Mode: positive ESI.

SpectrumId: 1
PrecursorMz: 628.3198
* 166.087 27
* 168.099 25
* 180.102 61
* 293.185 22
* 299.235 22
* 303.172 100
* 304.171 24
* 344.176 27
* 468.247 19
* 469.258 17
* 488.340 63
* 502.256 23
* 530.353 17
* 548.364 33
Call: Mass differences fit SO3 to 548.364. No formula scored well. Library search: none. Retention time: 5.6 min.

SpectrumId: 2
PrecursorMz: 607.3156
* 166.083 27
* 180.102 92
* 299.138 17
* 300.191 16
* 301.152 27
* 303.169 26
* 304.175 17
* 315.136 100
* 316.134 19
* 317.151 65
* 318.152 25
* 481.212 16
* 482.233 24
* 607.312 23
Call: C33H43N4O7+; most likely C33H42N4O7 as [M+H]+. No structure assigned. Likely class: Tetrapyrroles and derivatives. A better scan would help confirm this. Estimated probability 0.83. Retention time: 5.7 min.
Annotated peaks: m/z 166.083 C4H12N3O4+; m/z 180.102 C10H14NO2+; m/z 300.191 C14H26N3O4+; m/z 304.175 C14H26NO6+; m/z 316.134 C21H18NO2+; m/z 607.312 C33H43N4O7+ precursor

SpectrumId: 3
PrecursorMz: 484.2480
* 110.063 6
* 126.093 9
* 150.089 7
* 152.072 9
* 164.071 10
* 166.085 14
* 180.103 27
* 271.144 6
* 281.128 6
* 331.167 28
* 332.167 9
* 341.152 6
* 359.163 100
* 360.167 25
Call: Tentative composition C26H34N3O6+. Estimated probability 0.66. Retention time: 5.7 min.
Annotated peaks: m/z 152.072 C8H10NO2+; m/z 164.071 C9H10NO2+; m/z 166.085 C9H12NO2+; m/z 180.103 C10H14NO2+; m/z 271.144 C16H19N2O2+; m/z 281.128 C17H17N2O2+; m/z 332.167 C22H22NO2+

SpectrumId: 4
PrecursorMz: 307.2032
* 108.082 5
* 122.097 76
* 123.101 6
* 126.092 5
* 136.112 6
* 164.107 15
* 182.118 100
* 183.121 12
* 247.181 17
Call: Tentative composition C17H27N2O3+. Estimated probability 0.51. Retention time: 5.7 min.
Annotated peaks: m/z 108.082 C7H10N+; m/z 122.097 C8H12N+; m/z 126.092 C7H12NO+; m/z 136.112 C9H14N+; m/z 164.107 C10H14NO+; m/z 182.118 C10H16NO2+; m/z 247.181 C15H23N2O+ (C2H4O2 lost)

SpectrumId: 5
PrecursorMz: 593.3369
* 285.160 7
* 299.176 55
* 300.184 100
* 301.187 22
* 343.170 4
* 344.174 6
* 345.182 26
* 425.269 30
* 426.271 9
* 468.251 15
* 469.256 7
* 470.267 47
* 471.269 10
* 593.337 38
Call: Tentative composition C33H45N4O6+. Likely class: Tetrapyrroles and derivatives. A better scan would help confirm this. Estimated probability 0.73. Retention time: 5.7 min.
Annotated peaks: m/z 285.160 C17H21N2O2+; m/z 343.170 C24H23O2+; m/z 593.337 C33H45N4O6+ precursor
Ranked candidates for C33H44N4O6 [M+H]+: CCC1=C(C)C(CC2=NC(=Cc3[nH]c(CC4NC(=O)C(C)C4CC)c(C)c3CCC(=O)O)C(CCC(=O)O)=C2C)NC1=O (in silico) 11%; not listed 89%

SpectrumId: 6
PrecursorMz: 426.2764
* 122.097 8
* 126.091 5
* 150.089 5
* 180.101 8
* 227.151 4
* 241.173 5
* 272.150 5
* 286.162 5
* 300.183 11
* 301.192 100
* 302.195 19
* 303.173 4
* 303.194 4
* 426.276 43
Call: Tentative composition C25H36N3O3+. Estimated probability 0.69. Retention time: 5.8 min.
Annotated peaks: m/z 122.097 C8H12N+; m/z 126.091 C7H12NO+; m/z 150.089 C4H12N3O3+; m/z 180.101 C10H14NO2+; m/z 241.173 C16H21N2+; m/z 426.276 C25H36N3O3+ precursor

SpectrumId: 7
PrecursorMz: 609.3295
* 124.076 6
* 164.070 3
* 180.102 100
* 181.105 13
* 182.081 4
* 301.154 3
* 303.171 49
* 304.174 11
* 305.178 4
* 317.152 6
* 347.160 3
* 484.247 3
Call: C33H45N4O7+; most likely C33H44N4O7 as [M+H]+. No structure assigned. Likely class: Tetrapyrroles and derivatives. Estimated probability 0.86. Retention time: 5.8 min.
Annotated peaks: m/z 124.076 C7H10NO+; m/z 180.102 C10H14NO2+; m/z 303.171 C17H23N2O3+
Ranked candidates for C33H44N4O7 [M+H]+: CCC1=C(C)C(Cc2[nH]c(Cc3[nH]c(CC4NC(=O)C(C)=C4CCO)c(C)c3CCC(=O)O)c(CCC(=O)O)c2C)NC1=O 30%; CC=C1C(=O)NC(Cc2[nH]c(Cc3[nH]c(=CC4NC(=O)C(C)C4CC)c(=CO)c3CCC(=O)O)c(CCC(=O)O)c2C)C1C 4%; CCC1C(=O)NC(Cc2[nH]c(Cc3[nH]c(C=C4NC(=O)C(C)C4CC)c(C)c3CCC(=O)O)c(CCC(=O)O)c2C)C1=CO 4%; not listed 62%

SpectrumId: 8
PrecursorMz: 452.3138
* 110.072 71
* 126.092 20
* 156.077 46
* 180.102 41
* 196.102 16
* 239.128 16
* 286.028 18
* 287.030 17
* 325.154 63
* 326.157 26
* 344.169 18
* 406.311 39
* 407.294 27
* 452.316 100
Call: Tentative composition C24H42N3O5+. A better scan would help confirm this. Retention time: 5.8 min.

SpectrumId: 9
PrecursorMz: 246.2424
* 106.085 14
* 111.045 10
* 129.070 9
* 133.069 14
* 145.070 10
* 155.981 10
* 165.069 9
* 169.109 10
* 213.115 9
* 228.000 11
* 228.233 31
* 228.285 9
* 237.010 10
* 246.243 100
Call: Tentative composition C14H32NO2+. Retention time: 5.9 min.

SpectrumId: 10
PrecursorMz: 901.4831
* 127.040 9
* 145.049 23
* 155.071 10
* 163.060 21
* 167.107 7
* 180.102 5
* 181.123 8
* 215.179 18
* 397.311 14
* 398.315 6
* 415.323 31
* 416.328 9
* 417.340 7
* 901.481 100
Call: Tentative composition C45H73O18+. Estimated probability 0.58. Retention time: 5.9 min.
Annotated peaks: m/z 127.040 C6H7O3+; m/z 145.049 C6H9O4+; m/z 155.071 C8H11O3+; m/z 163.060 C6H11O5+; m/z 167.107 C10H15O2+; m/z 181.123 C11H17O2+; m/z 215.179 C16H23+; m/z 397.311 C27H41O2+; m/z 415.323 C27H43O3+; m/z 417.340 C27H45O3+; m/z 901.481 C45H73O18+ precursor
Ranked candidates for C45H72O18 [M+H]+: CC1CCC2(OC1)OC1CC3C4CC=C5CC(OC6OC(CO)C(OC7OC(CO)C(O)C(O)C7OC7OC(CO)C(O)C(O)C7O)C(O)C6O)CCC5(C)C4CCC3(C)C1C2C 10%; CC1CCC2(OC1)OC1CC3C4CC=C5CC(OC6OC(CO)C(OC7OC(CO)C(O)C(OC8C(CO)OC(O)C(O)C8O)C7O)C(O)C6O)CCC5(C)C4CCC3(C)C1C2C 6%; schidigera-saponin A3, C=C1CCC2(OC1)OC1CC3C4CCC5CC(OC6OC(CO)C(O)C(OC7OC(CO)C(O)C(O)C7O)C6OC6OC(CO)C(O)C(O)C6O)CCC5(C)C4CCC3(C)C1C2C 4%; not listed 80%

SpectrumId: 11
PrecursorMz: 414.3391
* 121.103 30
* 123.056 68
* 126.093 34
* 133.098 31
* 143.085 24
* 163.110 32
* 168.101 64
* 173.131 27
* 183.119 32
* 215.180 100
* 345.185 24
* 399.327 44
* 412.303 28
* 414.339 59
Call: Tentative composition C27H44NO2+. Much of the strong signal is not assigned to this ion. Retention time: 5.9 min.

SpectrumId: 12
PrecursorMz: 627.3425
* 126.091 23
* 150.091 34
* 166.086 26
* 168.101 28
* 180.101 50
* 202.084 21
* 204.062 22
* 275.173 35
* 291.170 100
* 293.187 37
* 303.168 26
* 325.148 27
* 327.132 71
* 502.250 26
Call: Tentative composition C33H47N4O8+. This ion alone may not settle the call. Estimated probability 0.76. Retention time: 5.9 min.
Annotated peaks: m/z 126.091 C7H12NO+; m/z 150.091 C9H12NO+; m/z 166.086 C9H12NO2+; m/z 168.101 C9H14NO2+; m/z 180.101 C10H14NO2+; m/z 204.062 C6H10N3O5+; m/z 502.250 C26H36N3O7+

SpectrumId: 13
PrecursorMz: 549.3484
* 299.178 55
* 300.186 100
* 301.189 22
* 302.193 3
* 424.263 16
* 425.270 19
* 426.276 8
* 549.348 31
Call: C32H45N4O4+; most likely C32H44N4O4 as [M+H]+. No structure assigned. Likely class: Tetrapyrroles and derivatives. A better scan would help confirm this. Estimated probability 0.81. Retention time: 6.0 min.
Annotated peaks: m/z 425.270 C27H37O4+; m/z 549.348 C32H45N4O4+ precursor

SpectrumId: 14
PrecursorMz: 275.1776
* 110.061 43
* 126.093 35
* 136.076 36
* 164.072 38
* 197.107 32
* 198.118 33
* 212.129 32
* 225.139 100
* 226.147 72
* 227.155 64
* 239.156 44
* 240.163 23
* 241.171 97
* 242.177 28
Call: Probably not a sample metabolite as such: calcium adduct ion, CaC13H28N2Na+. Estimated probability 0.65. Retention time: 6.0 min.

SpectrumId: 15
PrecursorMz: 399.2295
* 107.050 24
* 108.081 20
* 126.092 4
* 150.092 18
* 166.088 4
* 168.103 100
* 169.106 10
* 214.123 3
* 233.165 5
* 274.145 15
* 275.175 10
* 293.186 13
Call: C23H31N2O4+; most likely C23H30N2O4 as [M+H]+. No structure assigned. Estimated probability 0.85. Retention time: 6.1 min.
Annotated peaks: m/z 107.050 C7H7O+; m/z 108.081 C7H10N+; m/z 126.092 C7H12NO+; m/z 150.092 C9H12NO+; m/z 166.088 C9H12NO2+; m/z 168.103 C9H14NO2+; m/z 233.165 C14H21N2O+; m/z 274.145 C16H20NO3+; m/z 275.175 C16H23N2O2+; m/z 293.186 C16H25N2O3+

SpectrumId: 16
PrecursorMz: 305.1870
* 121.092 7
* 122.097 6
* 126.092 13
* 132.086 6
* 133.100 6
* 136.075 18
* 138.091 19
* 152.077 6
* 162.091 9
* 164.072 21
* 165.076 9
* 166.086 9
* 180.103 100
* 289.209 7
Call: Formula candidates: C17H25N2O3+, score 0.46. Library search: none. Retention time: 6.1 min.

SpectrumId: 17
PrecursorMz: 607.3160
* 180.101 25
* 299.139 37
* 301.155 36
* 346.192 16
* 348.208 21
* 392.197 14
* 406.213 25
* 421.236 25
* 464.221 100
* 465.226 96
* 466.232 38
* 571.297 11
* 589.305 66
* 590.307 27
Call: C33H43N4O7+; most likely C33H42N4O7 as [M+H]+. No structure assigned. Likely class: Tetrapyrroles and derivatives. A better scan would help confirm this. Estimated probability 0.87. Retention time: 6.2 min.
Annotated peaks: m/z 180.101 C10H14NO2+; m/z 299.139 C17H19N2O3+; m/z 301.155 C17H21N2O3+; m/z 346.192 C22H24N3O+; m/z 348.208 C22H26N3O+; m/z 392.197 C23H26N3O3+; m/z 406.213 C24H28N3O3+; m/z 465.226 C28H33O6+; m/z 466.232 C26H32N3O5+; m/z 571.297 C33H39N4O5+ (2 H2O lost); m/z 589.305 C33H41N4O6+ (H2O lost)

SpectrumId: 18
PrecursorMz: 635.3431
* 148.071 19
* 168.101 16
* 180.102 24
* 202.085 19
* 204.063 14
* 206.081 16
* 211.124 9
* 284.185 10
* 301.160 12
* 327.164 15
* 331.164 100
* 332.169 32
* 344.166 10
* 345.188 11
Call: Tentative composition C33H48N4NaO7+. A better scan would help confirm this. Estimated probability 0.69. Retention time: 6.3 min.
Annotated peaks: m/z 148.071 C4H10N3O3+; m/z 180.102 C10H14NO2+; m/z 211.124 C14H15N2+

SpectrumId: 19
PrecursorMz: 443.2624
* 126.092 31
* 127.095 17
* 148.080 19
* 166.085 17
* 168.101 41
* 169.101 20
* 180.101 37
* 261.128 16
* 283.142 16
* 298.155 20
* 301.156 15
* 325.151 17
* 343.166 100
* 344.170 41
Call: No formula scored well. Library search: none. Retention time: 6.3 min.

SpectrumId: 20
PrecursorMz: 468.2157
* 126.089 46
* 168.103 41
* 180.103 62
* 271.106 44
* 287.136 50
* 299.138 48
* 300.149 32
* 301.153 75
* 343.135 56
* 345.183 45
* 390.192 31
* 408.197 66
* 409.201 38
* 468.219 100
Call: Tentative composition C25H30N3O6+. A better scan would help confirm this. Estimated probability 0.75. Retention time: 6.4 min.
Annotated peaks: m/z 168.103 C9H14NO2+; m/z 180.103 C10H14NO2+; m/z 271.106 C15H15N2O3+; m/z 299.138 C17H19N2O3+; m/z 300.149 C20H18N3+; m/z 301.153 C17H21N2O3+; m/z 343.135 C23H19O3+; m/z 390.192 C21H28NO6+ (C4H2N2 lost); m/z 468.219 C25H30N3O6+ precursor

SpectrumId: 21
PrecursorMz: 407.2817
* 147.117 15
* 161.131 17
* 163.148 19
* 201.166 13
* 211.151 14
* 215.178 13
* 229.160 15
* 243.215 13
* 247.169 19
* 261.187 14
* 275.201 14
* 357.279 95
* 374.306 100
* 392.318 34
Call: C24H39O5+; most likely C24H38O5 as [M+H]+. No structure assigned. Retention time: 6.5 min.

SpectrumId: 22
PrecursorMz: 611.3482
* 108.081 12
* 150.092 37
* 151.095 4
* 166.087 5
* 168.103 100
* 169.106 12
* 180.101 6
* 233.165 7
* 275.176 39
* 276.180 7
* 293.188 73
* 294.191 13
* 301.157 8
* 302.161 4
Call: Tentative composition C33H47N4O7+. Likely class: Tetrapyrroles and derivatives. Estimated probability 0.85. Retention time: 6.5 min.
Annotated peaks: m/z 108.081 C7H10N+; m/z 150.092 C9H12NO+; m/z 166.087 C9H12NO2+; m/z 168.103 C9H14NO2+; m/z 180.101 C10H14NO2+; m/z 233.165 C14H21N2O+; m/z 275.176 C16H23N2O2+

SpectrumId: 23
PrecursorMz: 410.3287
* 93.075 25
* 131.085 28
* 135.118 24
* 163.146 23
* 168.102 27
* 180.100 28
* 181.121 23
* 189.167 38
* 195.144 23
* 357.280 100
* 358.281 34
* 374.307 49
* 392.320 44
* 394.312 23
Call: Tentative composition C24H44NO4+. Retention time: 6.5 min.

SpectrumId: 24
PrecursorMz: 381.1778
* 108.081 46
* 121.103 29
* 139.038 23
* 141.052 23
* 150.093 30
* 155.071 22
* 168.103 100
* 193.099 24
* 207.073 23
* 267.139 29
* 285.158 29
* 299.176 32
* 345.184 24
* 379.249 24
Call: By mass alone: 121.103 C9H13+, 108.081 C7H10N+. No formula scored well. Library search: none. Retention time: 6.5 min.

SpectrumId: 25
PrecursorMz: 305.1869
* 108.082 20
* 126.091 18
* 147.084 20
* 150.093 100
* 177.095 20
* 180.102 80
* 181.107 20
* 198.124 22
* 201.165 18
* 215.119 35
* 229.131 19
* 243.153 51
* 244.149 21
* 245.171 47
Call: C17H25N2O3+; most likely C17H24N2O3 as [M+H]+. No structure assigned. A better scan would help confirm this. Estimated probability 0.89. Retention time: 6.5 min.
Annotated peaks: m/z 108.082 C7H10N+; m/z 126.091 C7H12NO+; m/z 150.093 C9H12NO+; m/z 180.102 C10H14NO2+; m/z 201.165 C15H21+; m/z 215.119 C13H15N2O+ (C4H10O2 lost)

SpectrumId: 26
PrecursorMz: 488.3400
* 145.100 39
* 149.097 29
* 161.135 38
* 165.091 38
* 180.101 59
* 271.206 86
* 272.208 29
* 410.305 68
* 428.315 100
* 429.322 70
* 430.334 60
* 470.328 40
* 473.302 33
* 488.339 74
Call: Tentative composition C29H46NO5+. Estimated probability 0.79. Retention time: 6.5 min.
Annotated peaks: m/z 145.100 C11H13+; m/z 149.097 C10H13O+; m/z 165.091 C10H13O2+; m/z 180.101 C10H14NO2+; m/z 271.206 C19H27O+; m/z 410.305 C27H40NO2+ (C2H6O3 lost); m/z 428.315 C27H42NO3+ (C2H4O2 lost); m/z 430.334 C27H44NO3+ (C2H2O2 lost); m/z 470.328 C29H44NO4+ (H2O lost); m/z 488.339 C29H46NO5+ precursor

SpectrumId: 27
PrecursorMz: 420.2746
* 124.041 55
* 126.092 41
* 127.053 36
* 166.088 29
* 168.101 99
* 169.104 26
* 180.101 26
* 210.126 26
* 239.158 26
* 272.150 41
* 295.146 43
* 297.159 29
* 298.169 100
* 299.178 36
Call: Tentative composition C24H38NO5+. A better scan would help confirm this. Retention time: 6.5 min.

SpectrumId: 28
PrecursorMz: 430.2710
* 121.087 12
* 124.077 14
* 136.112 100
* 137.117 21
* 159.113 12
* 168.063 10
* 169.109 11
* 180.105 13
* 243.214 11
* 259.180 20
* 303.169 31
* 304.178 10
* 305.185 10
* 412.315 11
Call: No formula scored well. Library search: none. Retention time: 6.6 min.

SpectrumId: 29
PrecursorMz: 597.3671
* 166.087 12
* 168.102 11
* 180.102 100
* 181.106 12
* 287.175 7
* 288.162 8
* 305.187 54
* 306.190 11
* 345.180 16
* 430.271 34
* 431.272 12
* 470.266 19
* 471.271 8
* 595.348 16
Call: [M+H]+ of C33H48N4O6; best candidate, uncertain: Stercobilinogen, CCC1C(=O)NC(Cc2[nH]c(Cc3[nH]c(CC4NC(=O)C(C)C4CC)c(C)c3CCC(=O)O)c(CCC(=O)O)c2C)C1C. Likely class: Tetrapyrroles and derivatives. A better scan would help confirm this. Estimated probability 0.54. Retention time: 6.6 min.
Annotated peaks: m/z 166.087 C9H12NO2+; m/z 168.102 C9H14NO2+; m/z 180.102 C10H14NO2+; m/z 287.175 C17H23N2O2+; m/z 288.162 C17H22NO3+
Ranked candidates for C33H48N4O6 [M+H]+: Stercobilinogen, CCC1C(=O)NC(Cc2[nH]c(Cc3[nH]c(CC4NC(=O)C(C)C4CC)c(C)c3CCC(=O)O)c(CCC(=O)O)c2C)C1C 54%; not listed 46%

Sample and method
Organisms in the study include: Homo sapiens, Rattus norvegicus
Instrument: maXis
Preparation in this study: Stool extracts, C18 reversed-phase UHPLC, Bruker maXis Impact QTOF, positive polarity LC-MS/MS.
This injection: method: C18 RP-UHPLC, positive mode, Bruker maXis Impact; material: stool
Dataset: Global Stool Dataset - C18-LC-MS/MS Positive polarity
